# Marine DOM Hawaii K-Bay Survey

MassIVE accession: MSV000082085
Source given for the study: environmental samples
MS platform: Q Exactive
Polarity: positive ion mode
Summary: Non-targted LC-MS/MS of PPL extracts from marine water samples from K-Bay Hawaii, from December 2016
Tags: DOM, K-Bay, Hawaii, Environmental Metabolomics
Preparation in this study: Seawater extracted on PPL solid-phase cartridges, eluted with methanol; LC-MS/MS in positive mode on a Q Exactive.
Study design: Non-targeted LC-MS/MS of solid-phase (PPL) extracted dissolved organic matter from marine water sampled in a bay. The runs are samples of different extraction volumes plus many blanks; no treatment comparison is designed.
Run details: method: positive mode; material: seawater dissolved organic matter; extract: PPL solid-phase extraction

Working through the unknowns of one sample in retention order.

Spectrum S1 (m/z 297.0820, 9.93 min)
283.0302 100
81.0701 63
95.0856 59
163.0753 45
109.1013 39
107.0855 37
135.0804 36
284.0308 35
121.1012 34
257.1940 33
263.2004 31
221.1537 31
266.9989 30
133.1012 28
Low-mass fragments fit 95.0856 C7H11+, 81.0701 C6H9+. No formula scored well. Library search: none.

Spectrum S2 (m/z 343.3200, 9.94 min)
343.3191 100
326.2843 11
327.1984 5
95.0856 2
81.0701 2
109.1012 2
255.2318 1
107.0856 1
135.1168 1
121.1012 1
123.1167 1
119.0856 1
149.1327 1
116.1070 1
Best ion formula, uncertain: C21H43O3+. A better scan would help confirm this.

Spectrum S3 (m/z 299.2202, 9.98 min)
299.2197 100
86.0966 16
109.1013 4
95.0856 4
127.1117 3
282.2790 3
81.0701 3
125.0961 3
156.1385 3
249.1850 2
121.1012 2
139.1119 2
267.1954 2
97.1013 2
Low-mass fragments fit 121.1012 C9H13+, 109.1013 C8H13+, 97.1013 C7H13+, 95.0856 C7H11+, 86.0966 C5H12N+, 81.0701 C6H9+. Often a marker: 86.0966 (leucine or isoleucine immonium); isomers are possible. No formula scored well. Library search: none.

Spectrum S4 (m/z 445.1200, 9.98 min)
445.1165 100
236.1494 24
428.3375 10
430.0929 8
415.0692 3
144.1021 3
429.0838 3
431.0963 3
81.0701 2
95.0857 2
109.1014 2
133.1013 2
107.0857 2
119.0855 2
Low-mass fragments fit 144.1021 C7H14NO2+, 133.1013 C10H13+, 119.0855 C9H11+, 109.1014 C8H13+, 107.0857 C8H11+, 95.0857 C7H11+, 81.0701 C6H9+. No formula scored well. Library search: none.

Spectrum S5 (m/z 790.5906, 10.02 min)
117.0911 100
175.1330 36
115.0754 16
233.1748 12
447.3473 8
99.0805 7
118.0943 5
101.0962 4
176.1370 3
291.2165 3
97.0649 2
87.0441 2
[M+NH4]+ of C39H80O14, probably CC(O)COC(C)COC(C)COC(C)COC(C)COC(C)COC(C)COC(C)COC(C)COC(C)COC(C)COC(C)COC(C)CO. Estimated probability 0.76.
Structure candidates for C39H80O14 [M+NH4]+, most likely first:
  0.76 CC(O)COC(C)COC(C)COC(C)COC(C)COC(C)COC(C)COC(C)COC(C)COC(C)COC(C)COC(C)COC(C)CO
  0.24 something else
Fragment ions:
  233.1748: C12H25O4+
  175.1330: C9H19O3+
  117.0911: C6H13O2+
  115.0754: C6H11O2+
  99.0805: C6H11O+

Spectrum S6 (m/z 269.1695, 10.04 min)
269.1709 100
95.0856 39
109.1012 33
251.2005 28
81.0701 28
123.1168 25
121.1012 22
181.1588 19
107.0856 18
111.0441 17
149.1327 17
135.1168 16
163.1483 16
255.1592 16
Low-mass fragments fit 163.1483 C12H19+, 149.1327 C11H17+, 135.1168 C10H15+, 123.1168 C9H15+, 121.1012 C9H13+, 109.1012 C8H13+, 107.0856 C8H11+, 95.0856 C7H11+, 81.0701 C6H9+. No formula scored well. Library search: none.

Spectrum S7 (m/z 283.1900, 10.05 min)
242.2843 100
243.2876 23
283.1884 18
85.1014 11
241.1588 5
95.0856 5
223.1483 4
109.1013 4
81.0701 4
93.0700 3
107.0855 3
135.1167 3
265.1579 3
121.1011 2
Best ion formula, uncertain: C16H27O4+. This spectrum alone may not be enough to confirm it. Much of the strong signal is not assigned to this ion.

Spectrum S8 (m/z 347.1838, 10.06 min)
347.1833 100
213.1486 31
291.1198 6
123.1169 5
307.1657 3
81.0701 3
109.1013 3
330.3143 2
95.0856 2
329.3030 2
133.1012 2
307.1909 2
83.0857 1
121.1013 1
Best ion formula, uncertain: C20H27O5+. A better scan would help confirm this. Estimated probability 0.70.
Fragment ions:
  347.1833: C20H27O5+ (precursor)
  213.1486: C12H21O3+
  133.1012: C10H13+
  123.1169: C9H15+
  121.1013: C9H13+
  109.1013: C8H13+
  95.0856: C7H11+
  83.0857: C6H11+
  81.0701: C6H9+

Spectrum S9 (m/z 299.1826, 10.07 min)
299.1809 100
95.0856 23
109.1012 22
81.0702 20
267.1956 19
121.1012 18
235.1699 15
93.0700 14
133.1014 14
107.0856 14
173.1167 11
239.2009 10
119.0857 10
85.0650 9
Low-mass fragments fit 133.1014 C10H13+, 121.1012 C9H13+, 119.0857 C9H11+, 109.1012 C8H13+, 107.0856 C8H11+, 95.0856 C7H11+, 93.0700 C7H9+, 85.0650 C5H9O+, 81.0702 C6H9+. No formula scored well. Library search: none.

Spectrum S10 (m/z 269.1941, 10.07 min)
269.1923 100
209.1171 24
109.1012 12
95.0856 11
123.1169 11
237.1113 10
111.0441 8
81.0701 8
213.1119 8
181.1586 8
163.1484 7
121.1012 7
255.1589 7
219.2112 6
Low-mass fragments fit 163.1484 C12H19+, 123.1169 C9H15+, 121.1012 C9H13+, 109.1012 C8H13+, 95.0856 C7H11+, 81.0701 C6H9+. No formula scored well. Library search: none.

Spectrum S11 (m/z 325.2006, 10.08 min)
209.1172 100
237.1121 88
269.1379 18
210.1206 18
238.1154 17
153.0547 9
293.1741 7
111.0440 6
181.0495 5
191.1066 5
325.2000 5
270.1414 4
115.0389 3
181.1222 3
Likely formula C18H28O5 ([M+H]+, ion C18H29O5+). Estimated probability 0.83.
Fragment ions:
  325.2000: C18H29O5+ (precursor)
  293.1741: C17H25O4+ (loss of CH4O)
  269.1379: C14H21O5+ (loss of C4H8)
  237.1121: C13H17O4+ (loss of C5H12O)
  209.1172: C12H17O3+
  191.1066: C12H15O2+
  181.0495: C9H9O4+
  153.0547: C8H9O3+
  111.0440: C6H7O2+

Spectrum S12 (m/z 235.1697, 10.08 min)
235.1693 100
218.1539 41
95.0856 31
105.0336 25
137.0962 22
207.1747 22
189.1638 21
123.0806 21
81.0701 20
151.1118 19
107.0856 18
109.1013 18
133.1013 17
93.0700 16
The ion is C15H23O2+. Estimated probability 1.00.
Structure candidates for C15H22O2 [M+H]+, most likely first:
  0.16 Valerenic acid, CC(=CC1CCC(C)C2CCC(C)=C12)C(=O)O
  0.05 9-phenyl nonanoic acid, O=C(O)CCCCCCCCc1ccccc1
  0.79 something else
Fragment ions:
  235.1693: C15H23O2+ (precursor)
  207.1747: C14H23O+ (loss of CO)
  189.1638: C14H21+ (loss of CH2O2)
  151.1118: C10H15O+ (loss of C5H8O)
  137.0962: C9H13O+ (loss of C6H10O)
  133.1013: C10H13+
  123.0806: C8H11O+
  109.1013: C8H13+
  107.0856: C8H11+
  105.0336: C7H5O+
  95.0856: C7H11+
  93.0700: C7H9+
  81.0701: C6H9+

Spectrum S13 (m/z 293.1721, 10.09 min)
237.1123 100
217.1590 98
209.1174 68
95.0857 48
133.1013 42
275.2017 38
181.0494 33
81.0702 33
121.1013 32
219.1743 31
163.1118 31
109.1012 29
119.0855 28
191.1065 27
The ion is C15H26NaO4+. This ion alone may not settle the call. Estimated probability 0.91.
Fragment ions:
  219.1743: C15H23O+ (loss of H3NaO3)
  217.1590: C15H21O+ (loss of H5NaO3)
  209.1174: C12H17O3+ (loss of C3H9NaO)
  191.1065: C12H15O2+
  163.1118: C11H15O+
  133.1013: C10H13+
  121.1013: C9H13+
  119.0855: C9H11+
  109.1012: C8H13+
  95.0857: C7H11+
  81.0702: C6H9+

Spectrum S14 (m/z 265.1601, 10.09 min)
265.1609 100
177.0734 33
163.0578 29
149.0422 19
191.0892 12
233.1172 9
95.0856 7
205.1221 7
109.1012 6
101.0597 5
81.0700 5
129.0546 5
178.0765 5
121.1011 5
Low-mass fragments fit 121.1011 C9H13+, 95.0856 C7H11+, 81.0700 C6H9+. No formula scored well. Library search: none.

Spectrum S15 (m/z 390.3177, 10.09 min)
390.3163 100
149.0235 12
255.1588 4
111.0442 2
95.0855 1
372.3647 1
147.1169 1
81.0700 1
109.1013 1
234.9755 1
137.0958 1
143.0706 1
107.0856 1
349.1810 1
Low-mass fragments fit 147.1169 C11H15+, 143.0706 C7H11O3+, 109.1013 C8H13+, 107.0856 C8H11+, 95.0855 C7H11+, 81.0700 C6H9+. No formula scored well. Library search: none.
